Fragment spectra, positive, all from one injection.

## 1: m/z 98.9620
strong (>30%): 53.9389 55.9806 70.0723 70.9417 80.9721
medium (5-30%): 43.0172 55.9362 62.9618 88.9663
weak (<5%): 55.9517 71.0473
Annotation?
Likely inorganic or metal-containing ion. Estimated probability 0.80.

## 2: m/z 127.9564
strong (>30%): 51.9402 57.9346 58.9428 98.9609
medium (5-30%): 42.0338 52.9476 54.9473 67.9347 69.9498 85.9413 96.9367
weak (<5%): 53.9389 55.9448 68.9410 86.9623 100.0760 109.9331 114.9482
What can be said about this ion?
Likely inorganic or metal-containing ion. Estimated probability 0.80.

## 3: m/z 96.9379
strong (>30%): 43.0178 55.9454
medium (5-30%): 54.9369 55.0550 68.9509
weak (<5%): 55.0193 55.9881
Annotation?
Likely inorganic or metal-containing ion. Estimated probability 0.80.

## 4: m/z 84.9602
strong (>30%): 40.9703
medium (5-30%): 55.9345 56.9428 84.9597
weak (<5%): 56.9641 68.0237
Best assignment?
Likely inorganic or metal-containing ion. Estimated probability 0.80.

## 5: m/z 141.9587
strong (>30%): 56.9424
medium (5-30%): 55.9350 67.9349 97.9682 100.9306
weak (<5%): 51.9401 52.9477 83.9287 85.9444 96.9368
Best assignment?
Likely inorganic or metal-containing ion. Estimated probability 0.80.

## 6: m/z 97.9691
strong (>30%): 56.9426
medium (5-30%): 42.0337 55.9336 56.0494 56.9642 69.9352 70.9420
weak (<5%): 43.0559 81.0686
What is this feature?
Likely inorganic or metal-containing ion. Estimated probability 0.80.

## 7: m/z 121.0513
strong (>30%): 94.0402 [C4H4N3+ loss of HCN] 121.0508 [C5H5N4+ (precursor)]
medium (5-30%): 52.0188 [C3H2N+ loss of C2H3N3] 67.0294 [C3H3N2+ loss of C2H2N2]
weak (<5%): 43.0293
Which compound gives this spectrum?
[M+H]+ of C5H4N4, probably Purine, c1ncc2nc[nH]c2n1. Estimated probability 0.86.
Chance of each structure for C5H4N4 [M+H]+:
  Purine, c1ncc2nc[nH]c2n1: 0.86
  not listed: 0.14

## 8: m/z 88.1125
strong (>30%): 41.0392 [C3H5+ loss of C2H9N] 43.0544 [C3H7+ loss of C2H7N] 46.0654 [C2H8N+ loss of C3H6]
medium (5-30%): 44.0501 [C2H6N+ loss of C3H8] 55.9346 55.9575 60.0813 [C3H10N+ loss of C2H4] 88.1115 [C5H14N+ (precursor)]
weak (<5%): 58.0661 59.0722 59.9305
Annotation?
C5H14N+; most likely C5H13N as [M+H]+. No structure assigned. Class: Organonitrogen compounds. Estimated probability 0.89.
Chance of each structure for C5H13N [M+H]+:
  N-ethylpropan-1-amine, CCCNCC: 0.16
  N,N-dimethylpropan-1-amine, CCCN(C)C: 0.08
  N-ethylpropan-2-amine, CCNC(C)C: 0.04
  methanidyl-methyl-propan-2-ylazanium, [CH2-][NH+](C)C(C)C: 0.03
  not listed: 0.69

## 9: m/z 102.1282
strong (>30%): 46.0654 [C2H8N+ loss of C4H8] 58.0655 [C3H8N+ loss of C3H8] 74.0963 [C4H12N+ loss of C2H4] 102.1277 [C6H16N+ (precursor)]
medium (5-30%): 41.0391 [C3H5+ loss of C3H11N] 44.0499 [C2H6N+ loss of C4H10] 72.0811 [C4H10N+ loss of C2H6]
weak (<5%): 57.0702 57.9335 71.9515 72.9356 73.9346
Best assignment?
[M+H]+ of C6H15N, probably Triethylamine, CCN(CC)CC. Class: Organonitrogen compounds. Estimated probability 0.80.
Chance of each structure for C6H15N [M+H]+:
  Triethylamine, CCN(CC)CC: 0.80
  not listed: 0.20

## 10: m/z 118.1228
strong (>30%): 44.0500 [C2H6N+ loss of C4H10O] 45.0340 [C2H5O+ loss of C4H11N] 58.0653 [C3H8N+ loss of C3H8O] 59.0737 72.0814 [C4H10N+ loss of C2H6O]
medium (5-30%): 59.9305 68.9364 71.9298 72.9371 74.0969 [C4H12N+ loss of C2H4O] 76.9329 100.1127 [C6H14N+ loss of H2O] 118.1234 [C6H16NO+ (precursor)]
weak (<5%): 43.0180 55.9335 67.9343 73.9372 83.9283
Which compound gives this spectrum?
[M+H]+ of C6H15NO, probably N,N-Diethylethanolamine, CCN(CC)CCO. Class: Organonitrogen compounds. Estimated probability 0.77.
Chance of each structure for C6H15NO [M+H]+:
  N,N-Diethylethanolamine, CCN(CC)CCO: 0.77
  not listed: 0.23

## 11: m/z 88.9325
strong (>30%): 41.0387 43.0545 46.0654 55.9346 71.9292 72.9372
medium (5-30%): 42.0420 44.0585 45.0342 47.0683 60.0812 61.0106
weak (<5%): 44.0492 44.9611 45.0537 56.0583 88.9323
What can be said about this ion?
Reads as iron adduct ion (FeHO2+). Estimated probability 0.97.

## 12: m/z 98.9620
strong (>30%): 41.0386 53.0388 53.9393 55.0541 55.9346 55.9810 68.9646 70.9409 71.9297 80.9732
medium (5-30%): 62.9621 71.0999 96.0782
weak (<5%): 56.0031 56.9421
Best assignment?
Likely inorganic or metal-containing ion. Estimated probability 0.80.

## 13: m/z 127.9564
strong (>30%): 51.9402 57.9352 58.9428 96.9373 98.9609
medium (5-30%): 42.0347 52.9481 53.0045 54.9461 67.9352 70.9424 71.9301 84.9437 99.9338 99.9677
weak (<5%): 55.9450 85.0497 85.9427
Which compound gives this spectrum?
Likely inorganic or metal-containing ion. Estimated probability 0.80.

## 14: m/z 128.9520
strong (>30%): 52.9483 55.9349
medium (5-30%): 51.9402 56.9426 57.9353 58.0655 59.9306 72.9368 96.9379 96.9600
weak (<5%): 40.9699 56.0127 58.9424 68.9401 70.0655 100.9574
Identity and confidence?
Likely inorganic or metal-containing ion. Estimated probability 0.80.

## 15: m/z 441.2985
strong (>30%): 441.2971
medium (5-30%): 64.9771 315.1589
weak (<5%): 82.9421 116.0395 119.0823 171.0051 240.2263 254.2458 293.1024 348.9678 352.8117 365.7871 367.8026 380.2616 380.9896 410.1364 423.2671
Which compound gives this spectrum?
The ion is C26H42NaO4+. Another ion of the same compound would help confirm this.

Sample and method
Organism or sample type: Homo sapiens
MS platform: 6545 Q-TOF LC/MS
Study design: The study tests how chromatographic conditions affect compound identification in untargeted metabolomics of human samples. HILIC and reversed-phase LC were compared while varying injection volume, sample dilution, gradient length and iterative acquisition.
This injection: dose: 10 uL injection
Dataset: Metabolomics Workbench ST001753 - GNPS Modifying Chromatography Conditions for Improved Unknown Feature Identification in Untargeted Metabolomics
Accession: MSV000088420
